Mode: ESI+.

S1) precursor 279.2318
strong (>30%): 81.0702 [C6H9+] 95.0853 [C7H11+] 109.1010 [C8H13+]
medium (5-30%): 67.0555 79.0555 91.0534 [C7H7+] 93.0701 [C7H9+] 107.0833 121.1001 [C9H13+] 123.1157 [C9H15+] 135.1161 [C10H15+] 137.1326 [C10H17+] 149.1299 279.2348
-> Likely the lipid FA 18:3 (C18H30O2, [M+H]+). Estimated probability 0.82. RT 490 s.

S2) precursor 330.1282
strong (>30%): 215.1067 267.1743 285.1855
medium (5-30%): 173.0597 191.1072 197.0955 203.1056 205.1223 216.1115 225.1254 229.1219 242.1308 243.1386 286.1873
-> Likely calcium adduct ion: CaC13H26N2O3S+. Estimated probability 0.50. RT 395 s.

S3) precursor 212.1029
strong (>30%): 96.0681 109.0758 [C6H9N2+] 153.0657 [C7H9N2O2+ (piece *C(Cc1cncn1C)C(=O)O)]
medium (5-30%): 95.0604 [C5H7N2+ (piece *Cc1cncn1C)] 97.0743 107.0600 [C6H7N2+] 110.0786 124.0864 [C6H10N3+ loss of C3H4O3] 126.1021 [C6H12N3+ loss of C3H2O3] 135.0544 [C7H7N2O+ loss of C2H7NO2] 166.0970 [C8H12N3O+ loss of CH2O2] 170.0927 [C7H12N3O2+ loss of C2H2O] 212.1028 [C9H14N3O3+ precursor]
weak (<5%): 125.0705 [C6H9N2O+ loss of C3H5NO2]
-> [M+H]+ of C9H13N3O3, probably N-Acetyl-3-methylhistidine, CC(=O)NC(Cc1cncn1C)C(=O)O. Class: Carboxylic acids and derivatives. Estimated probability 0.78. RT 13 s.
Possible structures for C9H13N3O3 [M+H]+ (probability): N-Acetyl-3-methylhistidine, CC(=O)NC(Cc1cncn1C)C(=O)O, p=78% | N-Acetyl-1-methyl-histidine, CC(=O)NC(Cc1cn(C)cn1)C(=O)O, p=3% | other, p=19%

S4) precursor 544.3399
strong (>30%): 184.0732 [C5H15NO4P+]
medium (5-30%): 104.1068 [C5H14NO+] 124.9990 [C2H6O4P+] 185.0761 483.2485 544.3408 [C28H51NO7P+ precursor]
weak (<5%): 86.0967 146.9802 258.1104 484.2520 526.3288 [C28H49NO6P+ loss of H2O] 542.3226
-> Likely the lipid LPC 20:4 (C28H50NO7P, [M+H]+). Estimated probability 0.73. RT 409 s.

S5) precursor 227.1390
strong (>30%): 97.0283 [C5H5O2+] 114.0544 [C5H8NO2+] 157.0605 [C6H9N2O3+ loss of C5H10]
medium (5-30%): 68.9999 86.0602 [C4H8NO+] 129.0649 [C5H9N2O2+ loss of C6H10O] 158.0629
weak (<5%): 98.0302 132.0646
-> Tentatively pentobarbital, CCCC(C)C1(CC)C(=O)NC(=O)NC1=O (C11H18N2O3, [M+H]+). Class: Azolidines. Estimated probability 0.58. RT 283 s.
Possible structures for C11H18N2O3 [M+H]+ (probability): pentobarbital, CCCC(C)C1(CC)C(=O)NC(=O)NC1=O, p=58% | 5-ethyl-5-pentan-3-yl-1,3-diazinane-2,4,6-trione, CCC(CC)C1(CC)C(=O)NC(=O)NC1=O, p=6% | Amobarbital, CCC1(CCC(C)C)C(=O)N=C(O)NC1=O, p=6% | 5-ethyl-1-pentan-2-yl-1,3-diazinane-2,4,6-trione, CCCC(C)N1C(=O)NC(=O)C(CC)C1=O, p=5% | other, p=25%

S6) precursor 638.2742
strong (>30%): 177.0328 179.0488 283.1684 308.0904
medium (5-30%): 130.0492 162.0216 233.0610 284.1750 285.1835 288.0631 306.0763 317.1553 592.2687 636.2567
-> Precursor loses CH2O2 to 592.2687. By mass alone: 130.0492 C5H8NO3+. Ranked ion formulas (unconfirmed): C26H44N3O15+ (score 0.14, explains 100%). RT 299 s.

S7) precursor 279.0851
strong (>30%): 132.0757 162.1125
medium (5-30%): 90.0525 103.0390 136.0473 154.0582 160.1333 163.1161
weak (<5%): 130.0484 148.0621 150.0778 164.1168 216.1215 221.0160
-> The ion is C10H16KN4O3+. This ion alone may not settle the call. RT 15 s.

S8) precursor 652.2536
strong (>30%): 145.0600 [C5H9N2O3+] 283.1684 505.2006 [C25H33N2O7S+] 634.2415 [C30H40N3O10S+ loss of H2O] 635.2460
medium (5-30%): 177.0333 179.0495 [C13H7O+] 303.1428 [C14H23O7+] 308.0902 402.1742 459.1942 506.2021 559.2102 [C28H35N2O8S+ loss of C2H7NO3] 636.2461
-> Ion C30H42N3O11S+, likely [M+H]+ of C30H41N3O11S; structure open. Class: Carboxylic acids and derivatives. Estimated probability 0.75. RT 265 s.

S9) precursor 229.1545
strong (>30%): 110.0712 142.0858 [C7H12NO2+ loss of C4H9NO] 229.1546 [C11H21N2O3+ precursor]
medium (5-30%): 70.0660 95.0609 [C5H7N2+] 96.0804 [C6H10N+] 114.0547 [C5H8NO2+] 118.0862 [C5H12NO2+] 122.0709 143.0885 156.0754
weak (<5%): 83.0603 [C4H7N2+] 93.0445 [C5H5N2+] 114.0918 [C6H12NO+]
-> [M]+ of C11H21N2O3, probably Tmap, CC(C(=O)N1CCCC1C(=O)[O-])[N+](C)(C)C. Estimated probability 0.77. RT 16 s.
Possible structures for C11H20N2O3 [M]+ (probability): Tmap, CC(C(=O)N1CCCC1C(=O)[O-])[N+](C)(C)C, p=77% | other, p=23%

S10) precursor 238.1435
strong (>30%): 178.1223 [C11H16NO+ loss of C2H4O2]
medium (5-30%): 109.0648 [C7H9O+] 136.1114 [C9H14N+] 148.0751 [C9H10NO+ loss of C4H10O2] 150.1280 [C10H16N+ loss of C3H4O3] 179.1247 238.1436 [C13H20NO3+ precursor]
weak (<5%): 107.0715 108.0811 119.0845 [C9H11+] 121.0884 137.0955 149.0818
-> Ion C13H20NO3+, likely [M+H]+ of C13H19NO3; structure open. Estimated probability 0.86. RT 323 s.

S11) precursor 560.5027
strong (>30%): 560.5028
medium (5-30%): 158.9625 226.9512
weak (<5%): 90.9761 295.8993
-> The ion is C34H67NNaO3+. This ion alone may not settle the call. RT 682 s.

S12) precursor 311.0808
strong (>30%): 108.0442 [C6H6NO+] 156.0110 [C6H6NO2S+ (piece *S(=O)(=O)c1ccc(N)cc1)] 156.0764 [C6H10N3O2+ (piece *Nc1cc(OC)nc(OC)n1)]
medium (5-30%): 92.0495 [C6H6N+ (piece *c1ccc(N)cc1)] 141.0527 154.0609 [C6H8N3O2+ (piece *Nc1cc(OC)nc(OC)n1)] 155.0687 157.0788 173.0577 218.0230 [C6H8N3O4S+ (piece *S(=O)(=O)Nc1cc(OC)nc(OC)n1)] 245.1031 [C12H13N4O2+ loss of H2O2S] 311.0805 [C12H15N4O4S+ precursor]
weak (<5%): 157.0479 230.0798
-> [M+H]+ of C12H14N4O4S, probably Sulfadimethoxine, COc1cc(NS(=O)(=O)c2ccc(N)cc2)nc(OC)n1. Class: Benzene and substituted derivatives. Estimated probability 0.79. RT 260 s.
Possible structures for C12H14N4O4S [M+H]+ (probability): Sulfadimethoxine, COc1cc(NS(=O)(=O)c2ccc(N)cc2)nc(OC)n1, p=79% | sulphamoprine, COc1cc(OC)nc(NS(=O)(=O)c2ccc(N)cc2)n1, p=9% | Sulfadoxine, COc1ncnc(NS(=O)(=O)c2ccc(N)cc2)c1OC, p=5% | other, p=7%

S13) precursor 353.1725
strong (>30%): 307.1671 [C19H24NaO2+ loss of CH2O2] 353.1728 [C20H26NaO4+ precursor]
medium (5-30%): 308.1701 309.1803 [C19H26NaO2+ loss of CO2]
weak (<5%): 325.1786 [C19H26NaO3+ loss of CO]
-> Ion C20H26NaO4+, likely [M+Na]+ of C20H26O4; structure open. Estimated probability 0.79. RT 396 s.

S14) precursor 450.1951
strong (>30%): 283.1697 [C19H23O2+] 284.1740 317.1582 [C19H25O2S+]
medium (5-30%): 120.0111 [C3H6NO2S+] 215.1060 [C14H15O2+] 221.0618 [C12H13O2S+] 223.0794 [C12H15O2S+] 225.1249 235.0777 [C13H15O2S+] 247.0765 275.1080 [C16H19O2S+] 285.1829 [C19H25O2+] 315.1407 [C19H23O2S+] 318.1592
-> Ion C23H32NO6S+, likely [M+H]+ of C23H31NO6S; structure open. Estimated probability 0.85. RT 237 s.

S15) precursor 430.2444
strong (>30%): 216.1230 [C10H18NO4+]
medium (5-30%): 102.0914 [C5H12NO+] 115.0383 [C5H7O3+ (piece *C(=O)CCC(=O)OC)] 123.1164 [C9H15+] 159.0646 [C7H11O4+ (piece *CCOC(=O)CCC(=O)OC)] 217.1255 242.1389 [C12H20NO4+] 430.2446 [C21H36NO8+ precursor]
weak (<5%): 84.0815 160.0679 176.0918 [C7H14NO4+] 186.1275 218.1264
-> [M+H]+ of C21H35NO8, probably COC(=O)CCC(=O)OCCN1C(C)(C)CC(OC(=O)CCC(=O)OC)CC1(C)C. Class: Carboxylic acids and derivatives. Estimated probability 0.78. RT 234 s.
Possible structures for C21H35NO8 [M+H]+ (probability): COC(=O)CCC(=O)OCCN1C(C)(C)CC(OC(=O)CCC(=O)OC)CC1(C)C, p=78% | other, p=22%

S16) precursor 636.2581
strong (>30%): 162.0217 [C5H8NO3S+] 179.0480 308.0908
medium (5-30%): 215.1050 233.0597 259.0976 267.1746 273.1849 [C18H25O2+] 283.1689 291.0639 301.1790 [C19H25O3+] 302.1820 309.0939 329.1750
-> Best ion formula, uncertain: C30H42N3O10S+. Class: Carboxylic acids and derivatives. Estimated probability 0.69. RT 276 s.
Possible structures for C30H41N3O10S [M+H]+ (probability): CC(C)c1cc2c(c(O)c1O)C13CCCC(C)(C)C1C(OC3=O)C2SCC(NC(=O)CCC(N)C(=O)O)C(=O)NCC(=O)O (in silico), p=7% | CC(C)c1cc2c(c(O)c1O)C13CCCC(C)(C)C1C(SCC(NC(=O)CCC(N)C(=O)O)C(=O)NCC(=O)O)C2OC3=O (in silico), p=4% | other, p=89%

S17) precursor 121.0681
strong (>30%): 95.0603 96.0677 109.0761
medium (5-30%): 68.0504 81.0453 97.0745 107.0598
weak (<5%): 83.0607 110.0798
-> Not annotated. RT 13 s.

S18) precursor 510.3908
strong (>30%): 104.1068 [C5H14NO+] 184.0722 [C5H15NO4P+] 508.3774 510.3918 [C26H57NO6P+ precursor]
medium (5-30%): 124.9987 [C2H6O4P+] 181.0280 185.0761 240.1019
weak (<5%): 86.0965 [C5H12N+]
-> Ion C26H57NO6P+, likely [M+H]+ of C26H56NO6P; structure open. Class: Glycerophospholipids. Estimated probability 0.98. RT 472 s.

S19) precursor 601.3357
strong (>30%): 341.3063 [C21H41O3+]
medium (5-30%): 155.0096 [C3H8O5P+] 342.3087
weak (<5%): 98.9838 173.0208 [C3H10O6P+] 261.0373 317.0625 335.0703 343.3096 429.3206
-> Likely the lipid LPI 18:0 (C27H53O12P, [M+H]+). Estimated probability 0.78. RT 439 s.

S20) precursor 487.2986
strong (>30%): 263.0460 [C13H12O4P+] 319.1137 375.1723 [C21H28O4P+]
medium (5-30%): 264.0520 320.1166 376.1758 377.1808 431.2334 [C25H36O4P+ loss of C4H8]
-> Tentatively CC(C)(C)c1cc2c(c(C(C)(C)C)c1)OP(=O)(O)Oc1c(cc(C(C)(C)C)cc1C(C)(C)C)C2 (C29H43O4P, [M+H]+). Class: Organic phosphoric acids and derivatives. Estimated probability 0.53. RT 480 s.
Possible structures for C29H43O4P [M+H]+ (probability): CC(C)(C)c1cc2c(c(C(C)(C)C)c1)OP(=O)(O)Oc1c(cc(C(C)(C)C)cc1C(C)(C)C)C2, p=53% | CC(C)(C)c1ccc2c(C(C)(C)C)c1Cc1c(C(C)(C)C)ccc(c1C(C)(C)C)OP(=O)(O)O2, p=4% | COP1(=O)Oc2c(cc(C(C)(C)C)cc2C(C)(C)C)-c2cc(C(C)(C)C)cc(C(C)(C)C)c2O1, p=4% | CC(C)(C)c1cc2c(c(C(C)(C)C)c1)Cc1c(cc(C(C)(C)C)cc1C(C)(C)C)OP(=O)(O)O2, p=4% | other, p=35%

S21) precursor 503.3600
strong (>30%): 170.0919 [C7H12N3O2+] 241.1276 503.3592 [C28H47N4O4+ precursor]
medium (5-30%): 109.0746 126.1026 [C6H12N3+] 153.0660 [C7H9N2O2+] 180.1144 [C11H16O2+•] 197.1408 224.1030 [C10H14N3O3+] 242.1299 459.3736
-> Ion C28H47N4O4+, likely [M+H]+ of C28H46N4O4; structure open. Estimated probability 0.94. RT 391 s.
Possible structures for C28H46N4O4 [M+H]+ (probability): CCCCCC=CCC=CCCCCCCCC(=O)NCCC(=O)NC(Cc1cncn1C)C(=O)O (in silico), p=22% | other, p=78%

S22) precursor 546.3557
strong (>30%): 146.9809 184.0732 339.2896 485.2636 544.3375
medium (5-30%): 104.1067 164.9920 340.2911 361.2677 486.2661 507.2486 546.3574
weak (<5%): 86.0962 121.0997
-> The ion is C28H53NO7P+. RT 425 s.

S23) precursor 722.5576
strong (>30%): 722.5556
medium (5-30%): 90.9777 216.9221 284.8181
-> Best ion formula, uncertain: C42H76NO8+. A better scan would help confirm this. RT 626 s.

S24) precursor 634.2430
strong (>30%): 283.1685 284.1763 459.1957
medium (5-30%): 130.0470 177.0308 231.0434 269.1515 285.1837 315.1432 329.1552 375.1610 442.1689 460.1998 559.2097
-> Precursor loses C2H5NO2 to 559.2097. Ranked ion formulas (unconfirmed): C24H41N3NaO15+ (score 0.09, explains 100%). RT 280 s.

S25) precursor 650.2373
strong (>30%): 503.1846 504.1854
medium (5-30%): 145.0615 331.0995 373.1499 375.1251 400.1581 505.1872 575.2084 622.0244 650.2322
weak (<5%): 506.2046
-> Ranked ion formulas (unconfirmed): C24H41N3NaO16+ (score 0.26, explains 93%). RT 280 s.

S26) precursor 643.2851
strong (>30%): 283.0187 [C6H13NaO9P+] 463.2230 [C23H37NaO6P+] 643.2861 [C29H49NaO12P+ precursor]
medium (5-30%): 176.9926 [C3H7NaO5P+] 195.0020 [C3H9NaO6P+] 203.0520 [C6H12NaO6+] 265.0075 [C6H11NaO8P+] 357.0596 [C11H18O11P+] 361.2748 [C23H37O3+] 401.2658 464.2264 481.2355 [C25H38O7P+] 482.2352 625.2757 [C29H47NaO11P+ loss of H2O]
-> A weak lead: LPI 20:4, C29H49O12P, [M+Na]+. Estimated probability 0.57. RT 394 s.

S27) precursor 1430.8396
strong (>30%): 204.0869 [C8H14NO5+] 407.1664 [C16H27N2O10+] 520.5123
medium (5-30%): 126.0546 [C6H8NO2+] 144.0652 [C6H10NO3+] 186.0766 [C8H12NO4+] 264.2700 408.1690 502.4932 [C29H64N3O3+] 521.5161 538.5247 844.6227 845.6110 1006.6774
-> [M+H]+ of C68H123N3O28; a weak lead is i-Forssman d18:1/16:0, CCCCCCCCCCCCCC=CC(O)C(COC1OC(CO)C(OC2OC(CO)C(O)C(OC3OC(CO)C(O)C(OC4OC(CO)C(O)C(OC5OC(CO)C(O)C(O)C5NC(C)=O)C4NC(C)=O)C3O)C2O)C(O)C1O)NC(=O)CCCCCCCCCCCCCCC or something close to it. Class: Sphingolipids. Estimated probability 0.53. RT 557 s.
Possible structures for C68H123N3O28 [M+H]+ (probability): Forssman d18:1/16:0, CCCCCCCCCCCCCC=CC(O)C(COC1OC(CO)C(OC2OC(CO)C(OC3OC(CO)C(O)C(OC4OC(CO)C(O)C(OC5OC(CO)C(O)C(O)C5NC(C)=O)C4NC(C)=O)C3O)C(O)C2O)C(O)C1O)NC(=O)CCCCCCCCCCCCCCC, p=19% | i-Forssman d18:1/16:0, CCCCCCCCCCCCCC=CC(O)C(COC1OC(CO)C(OC2OC(CO)C(O)C(OC3OC(CO)C(O)C(OC4OC(CO)C(O)C(OC5OC(CO)C(O)C(O)C5NC(C)=O)C4NC(C)=O)C3O)C2O)C(O)C1O)NC(=O)CCCCCCCCCCCCCCC, p=17% | CCCCCCCCCCCCCC=CC(O)C(COC1OC(CO)C(OC2OC(CO)C(OC3OC(CO)C(O)C(OC4OC(COC5OC(CO)C(O)C(O)C5NC(C)=O)C(O)C(O)C4NC(C)=O)C3O)C(O)C2O)C(O)C1O)NC(=O)CCCCCCCCCCCCCCC, p=4% | other, p=60%

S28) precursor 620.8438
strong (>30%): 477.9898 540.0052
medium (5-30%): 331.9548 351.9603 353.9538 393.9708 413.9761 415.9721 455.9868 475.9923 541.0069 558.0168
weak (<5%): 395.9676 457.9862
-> Reads as inorganic or metal-containing ion. Estimated probability 0.80. RT 253 s.

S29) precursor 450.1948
strong (>30%): 266.0476 [C12H12NO4S+] 280.0630 [C13H14NO4S+] 290.1207 [C16H20NO2S+] 292.0627 [C14H14NO4S+] 362.1417 [C19H24NO4S+ loss of C4H8O2] 408.1474 [C20H26NO6S+ loss of C3H6]
medium (5-30%): 240.0320 [C10H10NO4S+] 291.1243 292.1025 316.1376 [C18H22NO2S+] 336.1265 [C17H22NO4S+] 344.1307 [C19H22NO3S+] 361.1335 [C19H23NO4S+•] 363.1453
-> Best ion formula, uncertain: C23H32NO6S+. Estimated probability 0.75. RT 354 s.

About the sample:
Source given for the study: food metagenome
Acquired on: maXis
Sample metadata: extract: ethanol-water (19:1); strain: Kroger brand; material: ground meat; method: C18 RP-UHPLC, positive ESI, maXis Impact
Dataset: Sytem wide MS class 2018 Food group 1 meat
Accession: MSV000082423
